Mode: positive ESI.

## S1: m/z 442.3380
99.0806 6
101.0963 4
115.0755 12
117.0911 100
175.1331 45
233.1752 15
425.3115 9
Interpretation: [M+NH4]+ of C21H44O8; best candidate, uncertain: PPG (7), CC(O)COC(C)COC(C)COC(C)COC(C)COC(C)COC(C)CO. Likely class: Organooxygen compounds. Estimated probability 0.67. Eluted at 419 s.
Peak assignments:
99.0806: C6H11O+
115.0755: C6H11O2+
117.0911: C6H13O2+
175.1331: C9H19O3+
233.1752: C12H25O4+
425.3115: C21H45O8+ loss of NH3
Structure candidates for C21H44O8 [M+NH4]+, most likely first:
PPG (7), CC(O)COC(C)COC(C)COC(C)COC(C)COC(C)COC(C)CO (67%)
CC(O)COCC(C)OCC(C)OCC(C)OCC(C)OCC(C)OCC(C)O (4%)
something else (29%)

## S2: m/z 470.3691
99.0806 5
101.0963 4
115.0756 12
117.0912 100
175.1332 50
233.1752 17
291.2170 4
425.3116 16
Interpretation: Likely formula C23H48O8 ([M+NH4]+, ion C23H52NO8+). This scan alone may not settle the call. Estimated probability 0.88. Eluted at 419 s.
Peak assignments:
99.0806: C6H11O+
115.0756: C6H11O2+
117.0912: C6H13O2+
175.1332: C9H19O3+
233.1752: C12H25O4+
425.3116: C21H45O8+ loss of C2H7N
Structure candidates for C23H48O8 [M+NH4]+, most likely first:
CCOC(C)COC(C)COC(C)COC(C)COC(C)COC(C)COC(C)CO (19%)
CCOCC(C)OCC(C)OCC(C)OCC(C)OCC(C)OCC(C)OCC(C)O (18%)
something else (63%)

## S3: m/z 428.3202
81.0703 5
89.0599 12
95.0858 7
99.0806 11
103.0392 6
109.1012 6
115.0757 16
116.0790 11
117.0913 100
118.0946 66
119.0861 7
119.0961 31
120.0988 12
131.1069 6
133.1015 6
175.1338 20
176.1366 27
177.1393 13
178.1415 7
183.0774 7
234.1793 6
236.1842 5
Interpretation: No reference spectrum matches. No formula scored well. Small ions: 131.1069 C7H15O2+, 119.0861 C9H11+, 117.0913 C6H13O2+, 115.0757 C6H11O2+, 109.1012 C8H13+, 103.0392 C4H7O3+, 99.0806 C6H11O+, 95.0858 C7H11+, 89.0599 C4H9O2+, 81.0703 C6H9+. Eluted at 420 s.

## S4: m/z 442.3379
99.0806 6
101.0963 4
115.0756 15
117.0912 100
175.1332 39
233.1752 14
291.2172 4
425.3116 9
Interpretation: [M+NH4]+ of C21H44O8; best candidate, uncertain: PPG (7), CC(O)COC(C)COC(C)COC(C)COC(C)COC(C)COC(C)CO. Estimated probability 0.67. Eluted at 425 s.
Peak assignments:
99.0806: C6H11O+
115.0756: C6H11O2+
117.0912: C6H13O2+
175.1332: C9H19O3+
233.1752: C12H25O4+
425.3116: C21H45O8+ loss of NH3
Structure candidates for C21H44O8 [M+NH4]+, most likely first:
PPG (7), CC(O)COC(C)COC(C)COC(C)COC(C)COC(C)COC(C)CO (67%)
CC(O)COCC(C)OCC(C)OCC(C)OCC(C)OCC(C)OCC(C)O (4%)
something else (29%)

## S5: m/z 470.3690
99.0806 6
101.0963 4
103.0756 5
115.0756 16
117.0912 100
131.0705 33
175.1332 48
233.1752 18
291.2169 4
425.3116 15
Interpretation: Likely formula C23H48O8 ([M+NH4]+, ion C23H52NO8+). This scan alone may not settle the call. Estimated probability 0.79. Eluted at 425 s.
Peak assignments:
99.0806: C6H11O+
101.0963: C6H13O+
103.0756: C5H11O2+
115.0756: C6H11O2+
117.0912: C6H13O2+
131.0705: C6H11O3+
175.1332: C9H19O3+
233.1752: C12H25O4+
425.3116: C21H45O8+ loss of C2H7N
Structure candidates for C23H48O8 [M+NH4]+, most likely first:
CCOC(C)COC(C)COC(C)COC(C)COC(C)COC(C)COC(C)CO (17%)
CCOCC(C)OCC(C)OCC(C)OCC(C)OCC(C)OCC(C)OCC(C)O (16%)
something else (67%)

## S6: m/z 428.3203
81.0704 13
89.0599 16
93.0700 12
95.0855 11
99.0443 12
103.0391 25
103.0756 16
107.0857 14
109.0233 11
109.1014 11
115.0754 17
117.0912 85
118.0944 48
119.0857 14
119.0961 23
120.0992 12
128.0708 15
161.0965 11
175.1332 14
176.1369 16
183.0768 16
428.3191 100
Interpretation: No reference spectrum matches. No formula scored well. Small ions: 128.0708 C6H10NO2+, 119.0857 C9H11+, 117.0912 C6H13O2+, 115.0754 C6H11O2+, 109.1014 C8H13+, 107.0857 C8H11+, 103.0756 C5H11O2+, 103.0391 C4H7O3+, 99.0443 C5H7O2+, 95.0855 C7H11+, 93.0700 C7H9+, 89.0599 C4H9O2+, 81.0704 C6H9+. Possible markers: 89.0599 (polyethylene glycol unit). Eluted at 426 s.

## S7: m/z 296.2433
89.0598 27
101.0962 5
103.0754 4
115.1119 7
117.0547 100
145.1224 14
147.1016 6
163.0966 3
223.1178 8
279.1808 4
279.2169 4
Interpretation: Likely formula C14H30O5 ([M+NH4]+, ion C14H34NO5+). Estimated probability 0.87. Eluted at 426 s.
Peak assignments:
89.0598: C4H9O2+
101.0962: C6H13O+
115.1119: C7H15O+
117.0547: C5H9O3+
145.1224: C8H17O2+
147.1016: C7H15O3+
279.2169: C14H31O5+ loss of NH3

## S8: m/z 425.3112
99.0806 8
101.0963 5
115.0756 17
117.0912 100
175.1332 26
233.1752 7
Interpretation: [M+H]+ of C21H44O8; best candidate, uncertain: PPG (7), CC(O)COC(C)COC(C)COC(C)COC(C)COC(C)COC(C)CO. Estimated probability 0.57. Eluted at 427 s.
Peak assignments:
99.0806: C6H11O+
101.0963: C6H13O+
115.0756: C6H11O2+
117.0912: C6H13O2+
175.1332: C9H19O3+
233.1752: C12H25O4+
Structure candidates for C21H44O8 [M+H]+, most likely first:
PPG (7), CC(O)COC(C)COC(C)COC(C)COC(C)COC(C)COC(C)CO (57%)
CC(O)COCC(C)OCC(C)OCC(C)OCC(C)OCC(C)OCC(C)O (7%)
OCCCOCCCOCCCOCCCOCCCOCCCOCCCO (6%)
something else (30%)

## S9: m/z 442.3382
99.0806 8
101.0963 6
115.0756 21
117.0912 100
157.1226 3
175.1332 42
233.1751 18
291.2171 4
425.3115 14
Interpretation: [M+NH4]+ of C21H44O8; best candidate, uncertain: PPG (7), CC(O)COC(C)COC(C)COC(C)COC(C)COC(C)COC(C)CO. Likely class: Organooxygen compounds. Estimated probability 0.67. Eluted at 431 s.
Peak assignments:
99.0806: C6H11O+
101.0963: C6H13O+
115.0756: C6H11O2+
117.0912: C6H13O2+
175.1332: C9H19O3+
233.1751: C12H25O4+
425.3115: C21H45O8+ loss of NH3
Structure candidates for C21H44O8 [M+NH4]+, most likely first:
PPG (7), CC(O)COC(C)COC(C)COC(C)COC(C)COC(C)COC(C)CO (67%)
CC(O)COCC(C)OCC(C)OCC(C)OCC(C)OCC(C)OCC(C)O (4%)
something else (29%)

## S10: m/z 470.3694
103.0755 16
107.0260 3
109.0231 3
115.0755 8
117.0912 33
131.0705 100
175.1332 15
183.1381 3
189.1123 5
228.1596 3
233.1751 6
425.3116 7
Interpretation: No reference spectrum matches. No formula scored well. Small ions: 131.0705 C6H11O3+, 117.0912 C6H13O2+, 115.0755 C6H11O2+, 103.0755 C5H11O2+. Eluted at 431 s.

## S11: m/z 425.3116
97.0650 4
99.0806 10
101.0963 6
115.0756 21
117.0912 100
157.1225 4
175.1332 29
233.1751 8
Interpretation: [M+H]+ of C21H44O8; best candidate, uncertain: PPG (7), CC(O)COC(C)COC(C)COC(C)COC(C)COC(C)COC(C)CO. Estimated probability 0.57. Eluted at 433 s.
Peak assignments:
97.0650: C6H9O+
99.0806: C6H11O+
101.0963: C6H13O+
115.0756: C6H11O2+
117.0912: C6H13O2+
157.1225: C9H17O2+
175.1332: C9H19O3+
233.1751: C12H25O4+
Structure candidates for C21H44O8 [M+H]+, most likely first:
PPG (7), CC(O)COC(C)COC(C)COC(C)COC(C)COC(C)COC(C)CO (57%)
CC(O)COCC(C)OCC(C)OCC(C)OCC(C)OCC(C)OCC(C)O (7%)
OCCCOCCCOCCCOCCCOCCCOCCCOCCCO (6%)
something else (30%)

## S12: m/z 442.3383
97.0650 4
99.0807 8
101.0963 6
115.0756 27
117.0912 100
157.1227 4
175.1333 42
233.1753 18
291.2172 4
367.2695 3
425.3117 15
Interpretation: [M+NH4]+ of C21H44O8; best candidate, uncertain: PPG (7), CC(O)COC(C)COC(C)COC(C)COC(C)COC(C)COC(C)CO. Estimated probability 0.67. Eluted at 436 s.
Peak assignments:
97.0650: C6H9O+
99.0807: C6H11O+
101.0963: C6H13O+
115.0756: C6H11O2+
117.0912: C6H13O2+
175.1333: C9H19O3+
233.1753: C12H25O4+
425.3117: C21H45O8+ loss of NH3
Structure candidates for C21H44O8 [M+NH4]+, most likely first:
PPG (7), CC(O)COC(C)COC(C)COC(C)COC(C)COC(C)COC(C)CO (67%)
CC(O)COCC(C)OCC(C)OCC(C)OCC(C)OCC(C)OCC(C)O (4%)
something else (29%)

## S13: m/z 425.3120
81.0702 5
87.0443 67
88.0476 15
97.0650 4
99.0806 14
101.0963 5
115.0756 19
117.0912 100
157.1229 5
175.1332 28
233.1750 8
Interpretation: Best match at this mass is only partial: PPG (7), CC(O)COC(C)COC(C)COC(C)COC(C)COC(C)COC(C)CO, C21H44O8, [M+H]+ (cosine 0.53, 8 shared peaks). Tentative formulas, best first: C21H45O8+ (89% of fragment height). Small ions: 117.0912 C6H13O2+, 115.0756 C6H11O2+, 99.0806 C6H11O+, 87.0443 C4H7O2+. Eluted at 439 s.

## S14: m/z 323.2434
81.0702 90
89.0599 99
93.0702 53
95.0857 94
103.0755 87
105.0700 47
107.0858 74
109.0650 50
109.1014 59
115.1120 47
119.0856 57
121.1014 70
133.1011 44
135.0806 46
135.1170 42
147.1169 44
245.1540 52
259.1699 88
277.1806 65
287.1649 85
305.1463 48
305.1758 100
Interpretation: Likely formula C16H34O6 ([M+H]+, ion C16H35O6+). This scan alone may not settle the call. Estimated probability 0.91. Eluted at 441 s.
Peak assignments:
81.0702: C6H9+
89.0599: C4H9O2+
93.0702: C7H9+
95.0857: C7H11+
103.0755: C5H11O2+
105.0700: C8H9+
107.0858: C8H11+
109.0650: C7H9O+
109.1014: C8H13+
115.1120: C7H15O+
119.0856: C9H11+
121.1014: C9H13+
135.0806: C9H11O+
135.1170: C10H15+
147.1169: C11H15+
Structure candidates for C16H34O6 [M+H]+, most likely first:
CCCCCOCCOCCOCCOCCOCCOC (16%)
something else (84%)

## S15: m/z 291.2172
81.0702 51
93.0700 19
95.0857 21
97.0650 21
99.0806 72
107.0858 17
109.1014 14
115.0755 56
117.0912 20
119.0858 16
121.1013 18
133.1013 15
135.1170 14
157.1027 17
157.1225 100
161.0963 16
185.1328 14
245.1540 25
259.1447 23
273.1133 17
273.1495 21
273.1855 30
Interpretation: Likely formula C15H30O5 ([M+H]+, ion C15H31O5+). Estimated probability 0.82. Eluted at 444 s.
Peak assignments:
81.0702: C6H9+
93.0700: C7H9+
95.0857: C7H11+
97.0650: C6H9O+
99.0806: C6H11O+
107.0858: C8H11+
109.1014: C8H13+
115.0755: C6H11O2+
117.0912: C6H13O2+
119.0858: C9H11+
121.1013: C9H13+
135.1170: C10H15+
157.1225: C9H17O2+

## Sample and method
Source given for the study: environmental samples
Instrument: Q Exactive
Material: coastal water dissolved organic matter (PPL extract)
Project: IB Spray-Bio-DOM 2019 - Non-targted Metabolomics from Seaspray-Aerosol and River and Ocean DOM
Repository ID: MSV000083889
